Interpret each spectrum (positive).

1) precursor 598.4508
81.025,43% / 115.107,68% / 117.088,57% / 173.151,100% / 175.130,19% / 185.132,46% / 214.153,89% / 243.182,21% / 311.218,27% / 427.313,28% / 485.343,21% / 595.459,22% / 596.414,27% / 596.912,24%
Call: Ion formula probably C30H64NO10+. A better scan would help confirm this. Eluted at 6.3 min.

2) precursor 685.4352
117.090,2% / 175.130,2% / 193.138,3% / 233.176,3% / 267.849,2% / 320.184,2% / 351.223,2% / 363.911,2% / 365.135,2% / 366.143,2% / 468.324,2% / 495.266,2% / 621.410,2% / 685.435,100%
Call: The ion is C42H63NaO4P+. Another ion of the same compound would help confirm this. Eluted at 6.3 min.

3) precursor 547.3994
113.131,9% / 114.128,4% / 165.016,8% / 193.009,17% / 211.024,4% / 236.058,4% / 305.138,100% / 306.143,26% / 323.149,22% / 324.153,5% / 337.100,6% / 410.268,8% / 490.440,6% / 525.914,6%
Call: Likely formula C33H54O6 ([M+H]+, ion C33H55O6+). Confidence 0.92. Eluted at 7.2 min.
Peaks:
323.149: C17H23O6+
305.138: C17H21O5+
211.024: C9H7O6+
165.016: C8H5O4+
113.131: C8H17+
Chance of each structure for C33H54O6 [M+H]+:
Tris(2-ethylhexyl)trimellitate, CCCCC(CC)COC(=O)c1ccc(C(=O)OCC(CC)CCCC)c(C(=O)OCC(CC)CCCC)c1 (30%)
trioctyl benzene-1,2,4-tricarboxylate, CCCCCCCCOC(=O)c1ccc(C(=O)OCCCCCCCC)c(C(=O)OCCCCCCCC)c1 (14%)
tris(6-methylheptyl) benzene-1,2,4-tricarboxylate, CC(C)CCCCCOC(=O)c1ccc(C(=O)OCCCCCC(C)C)c(C(=O)OCCCCCC(C)C)c1 (9%)
trioctan-2-yl benzene-1,2,4-tricarboxylate, CCCCCCC(C)OC(=O)c1ccc(C(=O)OC(C)CCCCCC)c(C(=O)OC(C)CCCCCC)c1 (4%)
something else (43%)

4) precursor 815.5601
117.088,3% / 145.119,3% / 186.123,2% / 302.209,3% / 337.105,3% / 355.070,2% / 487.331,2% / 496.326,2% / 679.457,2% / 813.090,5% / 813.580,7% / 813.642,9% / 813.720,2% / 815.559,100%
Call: Ion formula probably C46H81NaO8P+. Another ion of the same compound would help confirm this. Eluted at 6.4 min.

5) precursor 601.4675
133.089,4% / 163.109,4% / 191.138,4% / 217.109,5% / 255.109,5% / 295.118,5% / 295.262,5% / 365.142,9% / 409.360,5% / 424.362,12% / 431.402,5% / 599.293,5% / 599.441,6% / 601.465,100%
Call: Ion formula probably C32H66NaO8+. Another ion of the same compound would help confirm this. Eluted at 6.1 min.

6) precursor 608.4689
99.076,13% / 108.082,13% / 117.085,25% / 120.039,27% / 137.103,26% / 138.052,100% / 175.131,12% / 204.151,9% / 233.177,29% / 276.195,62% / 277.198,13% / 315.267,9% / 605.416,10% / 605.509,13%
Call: By mass alone: 108.082 C7H10N+. Formula: undetermined. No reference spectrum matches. Eluted at 7.2 min.

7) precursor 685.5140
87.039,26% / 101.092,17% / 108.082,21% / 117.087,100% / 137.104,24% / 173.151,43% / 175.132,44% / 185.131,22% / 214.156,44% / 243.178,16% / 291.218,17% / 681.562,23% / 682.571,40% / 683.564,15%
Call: By mass alone: 108.082 C7H10N+. Formula: undetermined. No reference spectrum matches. Eluted at 6.8 min.

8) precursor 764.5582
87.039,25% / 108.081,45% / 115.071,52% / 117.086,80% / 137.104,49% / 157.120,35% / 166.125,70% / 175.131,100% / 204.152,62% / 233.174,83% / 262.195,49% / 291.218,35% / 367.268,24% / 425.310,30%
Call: Ion formula probably C42H79NNaO9+. Another ion of the same compound would help confirm this. Eluted at 6.2 min.

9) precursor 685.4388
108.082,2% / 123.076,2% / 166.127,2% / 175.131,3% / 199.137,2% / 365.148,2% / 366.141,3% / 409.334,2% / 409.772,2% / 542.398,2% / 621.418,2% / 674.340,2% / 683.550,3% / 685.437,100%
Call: The ion is C42H63NaO4P+. Another ion of the same compound would help confirm this. Eluted at 6.4 min.

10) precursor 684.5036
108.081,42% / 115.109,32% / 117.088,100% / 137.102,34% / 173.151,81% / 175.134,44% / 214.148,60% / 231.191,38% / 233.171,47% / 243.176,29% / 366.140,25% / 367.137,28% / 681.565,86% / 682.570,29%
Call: By mass alone: 108.081 C7H10N+. Formula: undetermined. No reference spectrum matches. Eluted at 6.8 min.

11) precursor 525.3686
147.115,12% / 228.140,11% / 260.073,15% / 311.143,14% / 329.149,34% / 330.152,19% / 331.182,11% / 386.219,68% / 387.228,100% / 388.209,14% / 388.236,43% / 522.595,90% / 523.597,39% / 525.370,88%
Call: Ion formula probably C32H49N2O4+. Confidence 0.54. Eluted at 6.2 min.
Peaks:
525.370: C32H49N2O4+ precursor
387.228: C22H31N2O4+
329.149: C18H21N2O4+
147.115: C11H15+

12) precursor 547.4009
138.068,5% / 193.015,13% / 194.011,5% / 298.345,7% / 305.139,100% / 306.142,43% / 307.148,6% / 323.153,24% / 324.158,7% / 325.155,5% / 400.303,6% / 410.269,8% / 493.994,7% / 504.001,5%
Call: [M+H]+ of C33H54O6; a weak lead is Tris(2-ethylhexyl)trimellitate, CCCCC(CC)COC(=O)c1ccc(C(=O)OCC(CC)CCCC)c(C(=O)OCC(CC)CCCC)c1 or something close to it. A better scan would help confirm this. Confidence 0.54. Eluted at 7.2 min.
Peaks:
305.139: C17H21O5+
Chance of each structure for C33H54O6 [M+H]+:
Tris(2-ethylhexyl)trimellitate, CCCCC(CC)COC(=O)c1ccc(C(=O)OCC(CC)CCCC)c(C(=O)OCC(CC)CCCC)c1 (35%)
trioctyl benzene-1,2,4-tricarboxylate, CCCCCCCCOC(=O)c1ccc(C(=O)OCCCCCCCC)c(C(=O)OCCCCCCCC)c1 (16%)
tris(2-methylheptyl) benzene-1,2,4-tricarboxylate, CCCCCC(C)COC(=O)c1ccc(C(=O)OCC(C)CCCCC)c(C(=O)OCC(C)CCCCC)c1 (9%)
CCCCCC(C)COC(=O)c1ccc(C(=O)OCCC(C)CCCC)c(C(=O)OCCCCC(C)CC)c1 (3%)
something else (37%)

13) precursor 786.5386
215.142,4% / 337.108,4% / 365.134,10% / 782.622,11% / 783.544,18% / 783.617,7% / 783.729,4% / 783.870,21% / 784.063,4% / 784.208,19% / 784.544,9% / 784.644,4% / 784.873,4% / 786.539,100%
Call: Ion formula probably C46H77NO7P+. Another ion of the same compound would help confirm this. Eluted at 6.2 min.

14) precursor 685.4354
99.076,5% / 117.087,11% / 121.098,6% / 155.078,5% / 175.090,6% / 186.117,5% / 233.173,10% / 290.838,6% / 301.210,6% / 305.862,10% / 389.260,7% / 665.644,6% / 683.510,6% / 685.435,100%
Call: The ion is C42H63NaO4P+. Another ion of the same compound would help confirm this. Eluted at 6.3 min.

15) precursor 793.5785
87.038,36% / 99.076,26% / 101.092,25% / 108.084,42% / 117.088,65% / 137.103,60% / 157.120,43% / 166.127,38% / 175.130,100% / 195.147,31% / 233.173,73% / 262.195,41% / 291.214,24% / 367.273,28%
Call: Ion formula probably C46H82O8P+. Another ion of the same compound would help confirm this. Eluted at 6.4 min.

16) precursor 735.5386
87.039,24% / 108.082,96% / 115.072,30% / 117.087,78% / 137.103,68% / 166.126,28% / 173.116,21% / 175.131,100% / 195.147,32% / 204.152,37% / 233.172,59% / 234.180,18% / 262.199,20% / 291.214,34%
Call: By mass alone: 108.082 C7H10N+. Formula: undetermined. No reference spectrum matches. Eluted at 6.1 min.

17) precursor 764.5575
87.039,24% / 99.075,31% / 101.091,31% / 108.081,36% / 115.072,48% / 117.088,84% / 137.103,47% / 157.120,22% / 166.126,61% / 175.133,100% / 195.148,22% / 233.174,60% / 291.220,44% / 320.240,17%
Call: Ion formula probably C42H79NNaO9+. Another ion of the same compound would help confirm this. Eluted at 6.2 min.

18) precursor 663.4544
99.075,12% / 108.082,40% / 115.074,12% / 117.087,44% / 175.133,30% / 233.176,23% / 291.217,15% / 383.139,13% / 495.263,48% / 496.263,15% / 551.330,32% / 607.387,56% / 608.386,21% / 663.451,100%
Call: Likely formula C42H63O4P ([M+H]+, ion C42H64O4P+). Eluted at 6.3 min.

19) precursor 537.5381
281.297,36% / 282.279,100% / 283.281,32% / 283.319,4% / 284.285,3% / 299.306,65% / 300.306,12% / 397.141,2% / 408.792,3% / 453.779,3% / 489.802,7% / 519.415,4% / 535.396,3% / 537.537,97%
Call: [M+H]+ of C34H68N2O2; a weak lead is N-[2-(hexadecanoylamino)ethyl]hexadecanamide, CCCCCCCCCCCCCCCC(=O)NCCNC(=O)CCCCCCCCCCCCCCC or something close to it. Confidence 0.62. Eluted at 6.0 min.
Peaks:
537.537: C34H69N2O2+ precursor
299.306: C18H39N2O+
282.279: C18H36NO+
Chance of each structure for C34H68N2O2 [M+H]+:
N-[2-(hexadecanoylamino)ethyl]hexadecanamide, CCCCCCCCCCCCCCCC(=O)NCCNC(=O)CCCCCCCCCCCCCCC (62%)
something else (38%)

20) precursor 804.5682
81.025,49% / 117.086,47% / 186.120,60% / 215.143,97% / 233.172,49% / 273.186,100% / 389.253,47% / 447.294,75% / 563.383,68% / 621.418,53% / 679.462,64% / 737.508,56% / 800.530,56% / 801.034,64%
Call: Ion formula probably C45H79N3O7P+. Another ion of the same compound would help confirm this. Confidence 0.55. Eluted at 6.4 min.
Peaks:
679.462: C39H68O7P+
621.418: C36H62O6P+
447.294: C22H44N2O5P+
273.186: C18H25O2+
215.143: C15H19O+

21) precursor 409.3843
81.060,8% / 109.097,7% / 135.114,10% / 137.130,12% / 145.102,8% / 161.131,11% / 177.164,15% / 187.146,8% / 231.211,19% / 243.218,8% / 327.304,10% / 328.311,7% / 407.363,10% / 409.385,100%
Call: Ion formula probably C30H49+. A better scan would help confirm this. Eluted at 6.6 min.

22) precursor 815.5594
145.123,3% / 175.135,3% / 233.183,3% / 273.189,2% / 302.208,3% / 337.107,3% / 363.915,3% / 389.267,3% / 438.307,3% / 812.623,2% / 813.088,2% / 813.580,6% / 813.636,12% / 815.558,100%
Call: Ion formula probably C46H81NaO8P+. Another ion of the same compound would help confirm this. Eluted at 6.4 min.

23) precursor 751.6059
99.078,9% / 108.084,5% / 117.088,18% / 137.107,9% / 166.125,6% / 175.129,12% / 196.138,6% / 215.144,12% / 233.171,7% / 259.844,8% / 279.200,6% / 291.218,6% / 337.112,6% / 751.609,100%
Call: By mass alone: 137.107 C8H13N2+. Formula: undetermined. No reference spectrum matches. Eluted at 6.8 min.

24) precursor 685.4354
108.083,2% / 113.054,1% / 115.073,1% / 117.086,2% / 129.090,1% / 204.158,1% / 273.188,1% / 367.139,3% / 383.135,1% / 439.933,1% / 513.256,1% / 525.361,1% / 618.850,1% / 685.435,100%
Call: The ion is C42H63NaO4P+. Another ion of the same compound would help confirm this. Eluted at 6.4 min.

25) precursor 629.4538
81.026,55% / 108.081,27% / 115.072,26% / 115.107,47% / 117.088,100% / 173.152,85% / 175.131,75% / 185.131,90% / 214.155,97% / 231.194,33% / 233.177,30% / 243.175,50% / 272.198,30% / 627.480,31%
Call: By mass alone: 108.081 C7H10N+. Formula: undetermined. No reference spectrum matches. Eluted at 6.4 min.

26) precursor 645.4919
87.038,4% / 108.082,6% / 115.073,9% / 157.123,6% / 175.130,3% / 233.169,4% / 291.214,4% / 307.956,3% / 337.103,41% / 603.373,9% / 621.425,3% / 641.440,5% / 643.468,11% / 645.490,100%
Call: Ion formula probably C34H70NaO9+. Another ion of the same compound would help confirm this. Eluted at 6.0 min.

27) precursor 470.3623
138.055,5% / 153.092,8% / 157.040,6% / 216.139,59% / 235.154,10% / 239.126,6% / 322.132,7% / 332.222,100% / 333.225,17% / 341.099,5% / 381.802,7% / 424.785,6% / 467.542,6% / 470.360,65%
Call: Ion formula probably C30H48NO3+. Confidence 0.66. Eluted at 6.9 min.
Peaks:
470.360: C30H48NO3+ precursor
332.222: C20H30NO3+
216.139: C14H18NO+
138.055: C7H8NO2+

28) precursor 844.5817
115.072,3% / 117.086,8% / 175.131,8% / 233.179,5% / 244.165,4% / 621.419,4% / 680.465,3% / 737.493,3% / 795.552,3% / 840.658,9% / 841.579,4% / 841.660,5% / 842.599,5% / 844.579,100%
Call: Formula: undetermined. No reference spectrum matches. Eluted at 6.5 min.

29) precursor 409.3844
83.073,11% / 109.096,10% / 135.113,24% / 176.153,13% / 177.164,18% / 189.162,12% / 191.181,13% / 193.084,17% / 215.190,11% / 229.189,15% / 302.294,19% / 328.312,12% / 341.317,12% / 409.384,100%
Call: Ion formula probably C30H49+. A better scan would help confirm this. Eluted at 6.6 min.

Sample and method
Source: Homo sapiens
Mass spectrometer: maXis
Study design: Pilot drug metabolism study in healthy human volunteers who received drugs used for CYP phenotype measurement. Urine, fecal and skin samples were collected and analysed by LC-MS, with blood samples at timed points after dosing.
Run details: clinical group: healthy; material: skin
Title: DrugMetabolism
